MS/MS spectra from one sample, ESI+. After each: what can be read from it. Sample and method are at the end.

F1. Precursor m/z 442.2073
strong (>30%): 425.1333 407.1798 407.1326 389.1626 389.1149 379.1812 379.1344 371.1492 [C21H23O6+ loss of H9NO3] 361.1656 [C20H25O6+ loss of CH7NO3] 361.1305 347.1493 [C19H23O6+ loss of C2H9NO3] 343.1546 [C20H23O5+ loss of CH9NO4] 343.1171 [C19H19O6+ loss of C2H13NO3] 315.1597 [C19H23O4+] 315.1224 [C18H19O5+] 301.1438 [C18H21O4+] 297.1489 [C19H21O3+] 287.1280
medium (5-30%): 425.1854 424.1584 365.1598 [C19H25O7+ loss of C2H7NO2] 347.1112 333.1332 [C18H21O6+] 329.1392 [C19H21O5+] 325.1436 [C20H21O4+] 319.1544 [C18H23O5+] 319.1167 301.1075 297.1122 [C18H17O4+] 283.1340 [C18H19O3+] 273.1128 271.1325 269.1173 227.1075 [C15H15O2+] 201.0914 [C13H13O2+] 125.0599 [C7H9O2+]
Annotation: Likely formula C21H28O9 ([M+NH4]+, ion C21H32NO9+). This scan alone may not settle the call. Estimated probability 0.92. Retention time: 5.1 min.

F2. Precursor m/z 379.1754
strong (>30%): 379.1778 [precursor] 361.1671 361.1283 343.1548 [C20H23O5+ loss of 2 H2O] 343.1173 333.1707 [C19H25O5+ loss of CH2O2] 333.1336 [C18H21O6+ loss of C2H6O] 325.1435 [C20H21O4+ loss of 3 H2O] 315.1597 [C19H23O4+ loss of CH2O2 + H2O] 315.1228 [C18H19O5+ loss of C2H8O2] 301.1438 [C18H21O4+ loss of C2H6O3] 297.1491 [C19H21O3+ loss of CH6O4] 297.1127 [C18H17O4+ loss of C2H10O3] 287.1280 [C17H19O4+ loss of C3H8O3] 283.1334 [C18H19O3+ loss of C2H8O4] 273.1483 [C17H21O3+] 269.1529 [C18H21O2+] 269.1191 259.1319 255.1378 [C17H19O2+] 255.1022 243.1383 [C16H19O2+] 241.1228 [C16H17O2+] 229.1230 [C15H17O2+] 227.1425 [C16H19O+] 227.1076 [C15H15O2+] 225.1282 [C16H17O+] 217.1227 [C14H17O2+] 215.1070 [C14H15O2+] 209.1325 [C16H17+] 199.1120 [C14H15O+] 173.1327 [C13H17+] 171.1174 [C13H15+] 159.0806 [C11H11O+] 157.1013 [C12H13+] 145.1010 [C11H13+]
Annotation: Likely formula C20H26O7 ([M+H]+, ion C20H27O7+). Estimated probability 0.92. Retention time: 5.2 min.

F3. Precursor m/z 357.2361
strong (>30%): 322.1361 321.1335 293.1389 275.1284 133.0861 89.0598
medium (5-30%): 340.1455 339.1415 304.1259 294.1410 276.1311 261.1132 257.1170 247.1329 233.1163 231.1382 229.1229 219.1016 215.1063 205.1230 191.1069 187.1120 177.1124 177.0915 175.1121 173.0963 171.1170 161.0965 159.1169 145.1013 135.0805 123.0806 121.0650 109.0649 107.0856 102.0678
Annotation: By mass alone: 171.1170 C13H15+, 159.1169 C12H15+, 145.1013 C11H13+, 135.0805 C9H11O+, 133.0861 C6H13O3+, 123.0806 C8H11O+, 121.0650 C8H9O+, 109.0649 C7H9O+, 107.0856 C8H11+, 89.0598 C4H9O2+. Retention time: 4.9 min.

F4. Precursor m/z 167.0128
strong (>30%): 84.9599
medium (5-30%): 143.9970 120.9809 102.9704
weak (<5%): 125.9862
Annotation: Reads as inorganic or metal-containing ion. Estimated probability 0.80. Retention time: 5.2 min.

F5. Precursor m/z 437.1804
strong (>30%): 419.1803 419.1344 401.1610 [C22H25O7+ loss of 2 H2O] 391.1326 383.1506 [C22H23O6+ loss of 3 H2O] 373.1687 373.1245 359.1493 [C20H23O6+ loss of C2H6O3] 355.1547 [C21H23O5+ loss of CH6O4] 355.1165 337.1442 [C21H21O4+] 327.1601 [C20H23O4+] 327.1240 [C19H19O5+] 313.1441 [C19H21O4+] 311.1651 [C20H23O3+] 309.1498 [C20H21O3+] 295.1335 [C19H19O3+] 281.1523 281.1176 271.1342 269.1173 [C17H17O3+] 267.1376 [C18H19O2+] 255.1379 [C17H19O2+] 253.1225 [C17H17O2+] 241.1223 [C16H17O2+] 239.1073 [C16H15O2+] 225.1281 [C16H17O+] 201.0910 [C13H13O2+] 199.1117 [C14H15O+] 185.0966 [C13H13O+] 171.1172 [C13H15+] 161.0965 [C11H13O+] 157.1013 [C12H13+] 151.0757 [C9H11O2+] 145.1014 [C11H13+] 105.0702 [C8H9+]
Annotation: Likely formula C22H28O9 ([M+H]+, ion C22H29O9+). Estimated probability 0.82. Retention time: 4.9 min.

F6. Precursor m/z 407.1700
strong (>30%): 407.1721 [precursor] 389.1613 371.1503 [C21H23O6+ loss of 2 H2O] 361.1659 [C20H25O6+ loss of CH2O2] 343.1553 [C20H23O5+ loss of CH2O2 + H2O] 325.1436 [C20H21O4+ loss of CH6O4] 301.1444 [C18H21O4+] 297.1486 [C19H21O3+] 283.1331 [C18H19O3+] 255.1378 [C17H19O2+]
medium (5-30%): 389.1212 361.1255 347.1517 343.1177 [C19H19O6+ loss of C2H8O2] 329.1393 [C19H21O5+ loss of C2H6O3] 315.1580 297.1127 [C18H17O4+] 287.1287 [C17H19O4+] 271.1334 [C17H19O3+] 269.1537 [C18H21O2+] 269.1177 [C17H17O3+] 255.1020 [C16H15O3+] 251.1447 241.1227 [C16H17O2+] 239.1078 [C16H15O2+] 215.1068 [C14H15O2+] 213.1284 [C15H17O+] 211.1118 [C15H15O+] 209.1326 [C16H17+] 199.1114 [C14H15O+] 195.1165 [C15H15+] 187.1122 [C13H15O+] 171.1171 [C13H15+] 159.0804 [C11H11O+] 157.1015 [C12H13+] 109.0650 [C7H9O+]
Annotation: Likely formula C21H26O8 ([M+H]+, ion C21H27O8+). Estimated probability 0.88. Retention time: 5.1 min.

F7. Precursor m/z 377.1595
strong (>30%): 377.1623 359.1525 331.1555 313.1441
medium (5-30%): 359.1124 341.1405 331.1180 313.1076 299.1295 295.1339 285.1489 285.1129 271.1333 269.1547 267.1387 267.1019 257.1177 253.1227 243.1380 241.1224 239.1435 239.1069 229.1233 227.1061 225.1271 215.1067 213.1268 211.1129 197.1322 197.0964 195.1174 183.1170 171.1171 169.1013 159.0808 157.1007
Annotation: Precursor loses C2H6O to 331.1180, CH2O2 + H2O to 313.1441, C6H10O5 to 215.1067, C6H12O6 to 197.0964. By mass alone: 171.1171 C13H15+, 169.1013 C13H13+. Retention time: 4.8 min.

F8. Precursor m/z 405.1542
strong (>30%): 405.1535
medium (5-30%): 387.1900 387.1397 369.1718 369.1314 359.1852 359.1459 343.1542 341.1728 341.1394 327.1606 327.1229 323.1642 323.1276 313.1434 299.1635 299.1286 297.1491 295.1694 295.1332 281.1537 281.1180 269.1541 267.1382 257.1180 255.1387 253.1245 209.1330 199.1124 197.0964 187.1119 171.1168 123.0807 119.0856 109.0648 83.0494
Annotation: Probably not a sample metabolite as such: calcium adduct ion, CaC15H29N2O8+. Estimated probability 0.69. Retention time: 5.3 min.

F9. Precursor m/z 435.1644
strong (>30%): 435.1659 [precursor] 417.1520 389.1602 [C21H25O7+ loss of CH2O2]
medium (5-30%): 399.1887 399.1379 371.1487 [C21H23O6+ loss of CH2O2 + H2O] 353.1764 353.1390 [C21H21O5+ loss of CH6O4] 343.1548 [C20H23O5+ loss of C2H4O4] 329.1387 [C19H21O5+] 325.1443 [C20H21O4+] 311.1648 [C20H23O3+] 311.1285 [C19H19O4+] 307.1702 297.1486 [C19H21O3+] 283.1339 [C18H19O3+] 279.1383 [C19H19O2+] 269.1179 [C17H17O3+] 267.1385 [C18H19O2+] 265.1217 [C18H17O2+] 255.1391 [C17H19O2+] 241.1228 [C16H17O2+] 239.1439 [C17H19O+] 237.1274 [C17H17O+] 211.1121 [C15H15O+] 209.1329 [C16H17+] 199.1121 [C14H15O+] 187.1120 [C13H15O+] 183.1171 [C14H15+] 173.0959 [C12H13O+] 161.0964 [C11H13O+] 159.1172 [C12H15+] 159.0804 [C11H11O+] 147.0805 [C10H11O+] 123.0803 [C8H11O+] 109.0649 [C7H9O+]
Annotation: Ion formula probably C22H27O9+. Estimated probability 0.85. Retention time: 5.2 min.

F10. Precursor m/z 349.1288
strong (>30%): 349.1276 [precursor] 331.1556 331.1191 313.1443 303.1606 303.1240 [C17H19O5+ loss of CH2O2] 285.1486 285.1129 [C17H17O4+ loss of CH2O2 + H2O] 257.1174 [C16H17O3+ loss of C2H4O4] 243.1378 [C16H19O2+] 229.1231 [C15H17O2+] 89.0598 [C4H9O2+]
medium (5-30%): 313.1077 [C18H17O5+ loss of 2 H2O] 289.1449 271.1333 [C17H19O3+ loss of CH2O4] 267.1379 257.1541 243.1021 [C15H15O3+] 241.1233 [C16H17O2+] 239.1440 239.1072 [C16H15O2+] 225.1273 [C16H17O+] 215.1072 [C14H15O2+] 213.1284 [C15H17O+] 211.1123 [C15H15O+] 199.1119 [C14H15O+] 197.1327 [C15H17+] 187.1117 [C13H15O+] 185.1325 [C14H17+] 183.1171 [C14H15+] 173.0964 [C12H13O+] 171.1168 [C13H15+] 159.0810 [C11H11O+] 157.1013 [C12H13+] 145.1014 [C11H13+] 133.0860 [C6H13O3+]
Annotation: Likely formula C18H20O7 ([M+H]+, ion C18H21O7+). Estimated probability 0.79. Retention time: 4.9 min.

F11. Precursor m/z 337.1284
strong (>30%): 337.1279 [precursor] 319.1558 319.1188 [C17H19O6+ loss of H2O] 301.1437 301.1075 [C17H17O5+ loss of 2 H2O] 291.1597 291.1236 [C16H19O5+ loss of CH2O2] 273.1488 273.1129 [C16H17O4+ loss of CH2O2 + H2O] 259.1328 [C16H19O3+ loss of CH2O4] 259.0959 [C15H15O4+ loss of C2H6O3] 255.1382 245.1170 [C15H17O3+ loss of C2H4O4] 231.1376 [C15H19O2+] 231.1015 [C14H15O3+] 227.1073 [C15H15O2+] 217.1223 [C14H17O2+] 213.1272 [C15H17O+] 213.0913 [C14H13O2+] 203.1066 [C13H15O2+] 201.1273 [C14H17O+] 199.1116 [C14H15O+] 189.0911 [C12H13O2+] 187.1118 [C13H15O+] 185.1325 [C14H17+] 173.0962 [C12H13O+] 171.1173 [C13H15+] 159.1169 [C12H15+] 157.1016 [C12H13+] 145.1012 [C11H13+]
medium (5-30%): 229.1231 [C15H17O2+] 227.1425 185.0961 [C13H13O+] 175.1115 [C12H15O+] 173.1327 [C13H17+] 161.0964 [C11H13O+]
Annotation: Ion formula C17H21O7+; adduct and structure open. Estimated probability 0.99. Retention time: 5.0 min.

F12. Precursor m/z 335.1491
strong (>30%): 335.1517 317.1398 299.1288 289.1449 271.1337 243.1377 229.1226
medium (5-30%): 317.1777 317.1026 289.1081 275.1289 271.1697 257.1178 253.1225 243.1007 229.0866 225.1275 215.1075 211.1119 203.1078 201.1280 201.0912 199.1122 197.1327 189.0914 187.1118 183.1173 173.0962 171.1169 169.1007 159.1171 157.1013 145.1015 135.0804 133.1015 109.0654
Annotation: Precursor loses H2O to 317.1398, 2 H2O to 299.1288, CH2O2 to 289.1449, CH2O2 + H2O to 271.1337. By mass alone: 171.1169 C13H15+, 159.1171 C12H15+, 157.1013 C12H13+, 145.1015 C11H13+, 135.0804 C9H11O+, 133.1015 C10H13+, 109.0654 C7H9O+. Retention time: 5.0 min.

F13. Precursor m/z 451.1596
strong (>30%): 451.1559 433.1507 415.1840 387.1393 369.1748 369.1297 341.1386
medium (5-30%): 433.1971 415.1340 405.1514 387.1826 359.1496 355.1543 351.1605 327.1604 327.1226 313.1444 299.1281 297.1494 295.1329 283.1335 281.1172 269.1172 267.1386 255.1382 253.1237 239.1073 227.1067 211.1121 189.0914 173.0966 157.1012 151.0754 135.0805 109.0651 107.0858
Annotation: Reads as metal adduct ion. Estimated probability 0.51. Retention time: 5.0 min.

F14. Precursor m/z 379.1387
strong (>30%): 379.1374 [precursor] 361.1660 361.1279 [C19H21O7+ loss of H2O] 343.1546 315.1594 315.1229 [C18H19O5+ loss of CH2O2 + H2O] 297.1489 287.1280 [C17H19O4+ loss of C2H4O4]
medium (5-30%): 343.1173 [C19H19O6+ loss of 2 H2O] 333.1744 333.1351 301.1442 [C18H21O4+ loss of CH2O4] 297.1126 [C18H17O4+ loss of CH6O4] 287.1644 273.1112 269.1536 269.1180 [C17H17O3+] 259.1334 [C16H19O3+] 255.1386 [C17H19O2+] 255.1018 [C16H15O3+] 245.1158 243.1380 [C16H19O2+] 241.1228 [C16H17O2+] 229.1227 [C15H17O2+] 227.1428 [C16H19O+] 227.1068 [C15H15O2+] 215.1437 [C15H19O+] 215.1072 [C14H15O2+] 213.1271 [C15H17O+] 199.1120 [C14H15O+] 185.0962 [C13H13O+] 173.0965 [C12H13O+] 171.1167 [C13H15+] 157.1016 [C12H13+] 147.0804 [C10H11O+] 119.0852 [C9H11+]
Annotation: Ion formula C19H23O8+; adduct and structure open. Estimated probability 0.98. Retention time: 5.3 min.

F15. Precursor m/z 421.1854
strong (>30%): 421.1912 403.1827 403.1378 385.1673 375.1383 367.1531 357.1727 357.1316 343.1548 [C20H23O5+ loss of C2H6O3] 339.1595 [C21H23O4+ loss of CH6O4] 339.1216 311.1642 [C20H23O3+] 311.1282 [C19H19O4+] 297.1486 [C19H21O3+] 283.1333 [C18H19O3+] 269.1534 [C18H21O2+] 269.1173 [C17H17O3+] 265.1229 255.1384 [C17H19O2+] 241.1220 [C16H17O2+] 229.1228 [C15H17O2+] 215.1074 [C14H15O2+] 211.1124 [C15H15O+] 157.1013 [C12H13+] 109.0648 [C7H9O+]
medium (5-30%): 385.1269 375.1818 [C21H27O6+ loss of CH2O2] 329.1772 329.1387 [C19H21O5+ loss of C3H8O3] 315.1231 [C18H19O5+] 297.1120 267.1388 [C18H19O2+] 239.1066 [C16H15O2+] 227.1070 [C15H15O2+] 213.1279 [C15H17O+] 147.0805 [C10H11O+]
Annotation: Likely formula C22H28O8 ([M+H]+, ion C22H29O8+). Estimated probability 0.89. Retention time: 5.2 min.

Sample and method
Source given for the study: environmental samples
Acquired on: Q Exactive
Preparation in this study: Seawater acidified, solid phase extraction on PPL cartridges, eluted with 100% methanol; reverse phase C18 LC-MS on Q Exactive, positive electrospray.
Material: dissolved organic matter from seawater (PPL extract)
Extract: solid phase extraction (PPL), methanol
Method: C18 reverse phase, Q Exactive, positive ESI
Dataset: Lab ETNP 2017 and 2018
MassIVE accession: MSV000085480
